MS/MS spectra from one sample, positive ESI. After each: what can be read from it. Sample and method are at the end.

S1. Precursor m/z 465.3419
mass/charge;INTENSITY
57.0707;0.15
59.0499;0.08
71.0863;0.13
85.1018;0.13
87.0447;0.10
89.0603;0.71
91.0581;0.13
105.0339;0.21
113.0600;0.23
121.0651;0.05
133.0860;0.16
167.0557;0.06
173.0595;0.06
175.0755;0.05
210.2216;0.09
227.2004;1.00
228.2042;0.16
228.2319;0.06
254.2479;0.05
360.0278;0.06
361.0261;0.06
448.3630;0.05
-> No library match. Formula: undetermined. Small ions: 121.0651 C8H9O+, 113.0600 C6H9O2+, 89.0603 C4H9O2+, 87.0447 C4H7O2+, 85.1018 C6H13+, 71.0863 C5H11+, 59.0499 C3H7O+, 57.0707 C4H9+. Commonly read as 89.0603 (polyethylene glycol unit), though other structures fit. Elutes at 22.3 min.

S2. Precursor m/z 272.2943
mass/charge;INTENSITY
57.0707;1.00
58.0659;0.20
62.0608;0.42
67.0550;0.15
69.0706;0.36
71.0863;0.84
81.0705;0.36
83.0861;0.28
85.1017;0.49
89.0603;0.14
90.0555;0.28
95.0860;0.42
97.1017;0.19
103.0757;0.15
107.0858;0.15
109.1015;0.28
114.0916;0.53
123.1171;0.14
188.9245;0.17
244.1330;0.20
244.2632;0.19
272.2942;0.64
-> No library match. Formula: undetermined. Small ions: 85.1017 C6H13+, 71.0863 C5H11+, 69.0706 C5H9+, 67.0550 C5H7+, 62.0608 C2H8NO+, 58.0659 C3H8N+, 57.0707 C4H9+. Elutes at 22.3 min.

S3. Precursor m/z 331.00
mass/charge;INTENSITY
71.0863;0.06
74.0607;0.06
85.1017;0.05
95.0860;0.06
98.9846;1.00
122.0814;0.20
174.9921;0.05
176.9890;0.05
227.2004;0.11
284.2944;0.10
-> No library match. Formula: undetermined. Small ions: 122.0814 C4H12NO3+, 95.0860 C7H11+, 74.0607 C3H8NO+, 71.0863 C5H11+. Elutes at 22.3 min.

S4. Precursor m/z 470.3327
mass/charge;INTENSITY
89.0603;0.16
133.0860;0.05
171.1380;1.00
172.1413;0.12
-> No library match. Formula: undetermined. Small ions: 89.0603 C4H9O2+. Commonly read as 89.0603 (polyethylene glycol unit), though other structures fit. Elutes at 22.3 min.

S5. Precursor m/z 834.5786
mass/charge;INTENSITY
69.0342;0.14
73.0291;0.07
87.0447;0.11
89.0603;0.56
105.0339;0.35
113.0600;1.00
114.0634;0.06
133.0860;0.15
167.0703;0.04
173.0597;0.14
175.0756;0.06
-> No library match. Formula: undetermined. Small ions: 113.0600 C6H9O2+, 89.0603 C4H9O2+, 87.0447 C4H7O2+, 73.0291 C3H5O2+, 69.0342 C4H5O+. Commonly read as 89.0603 (polyethylene glycol unit), though other structures fit. Elutes at 22.3 min.

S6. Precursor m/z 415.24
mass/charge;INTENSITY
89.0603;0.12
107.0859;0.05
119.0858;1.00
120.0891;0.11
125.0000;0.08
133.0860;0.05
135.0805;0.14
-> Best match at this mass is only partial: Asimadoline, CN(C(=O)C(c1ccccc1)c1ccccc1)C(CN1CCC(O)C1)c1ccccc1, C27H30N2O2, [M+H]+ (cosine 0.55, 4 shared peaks). Formula: undetermined. Small ions: 119.0858 C9H11+, 107.0859 C8H11+, 89.0603 C4H9O2+. Elutes at 22.4 min.

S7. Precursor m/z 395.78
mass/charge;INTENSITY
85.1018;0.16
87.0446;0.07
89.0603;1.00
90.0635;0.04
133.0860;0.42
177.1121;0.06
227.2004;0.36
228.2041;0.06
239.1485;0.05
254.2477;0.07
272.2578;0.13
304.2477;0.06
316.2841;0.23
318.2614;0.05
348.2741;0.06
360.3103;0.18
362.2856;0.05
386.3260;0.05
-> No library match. Formula: undetermined. Small ions: 89.0603 C4H9O2+, 87.0446 C4H7O2+, 85.1018 C6H13+. Commonly read as 89.0603 (polyethylene glycol unit), though other structures fit. Elutes at 22.4 min.

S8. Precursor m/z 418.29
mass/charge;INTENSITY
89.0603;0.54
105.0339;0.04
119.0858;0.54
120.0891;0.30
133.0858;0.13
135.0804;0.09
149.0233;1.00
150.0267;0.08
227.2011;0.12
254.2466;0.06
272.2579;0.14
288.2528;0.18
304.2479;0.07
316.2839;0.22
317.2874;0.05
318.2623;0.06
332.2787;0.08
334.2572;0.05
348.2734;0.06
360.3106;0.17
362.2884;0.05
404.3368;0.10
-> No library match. Formula: undetermined. Small ions: 119.0858 C9H11+, 89.0603 C4H9O2+. Commonly read as 89.0603 (polyethylene glycol unit), though other structures fit. Elutes at 22.4 min.

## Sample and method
Sample origin: Theonella swinhoei
MS platform: Q Exactive
Preparation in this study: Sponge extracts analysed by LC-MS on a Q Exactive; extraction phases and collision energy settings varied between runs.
Dataset: Theonella swinhoei (white chemotype)
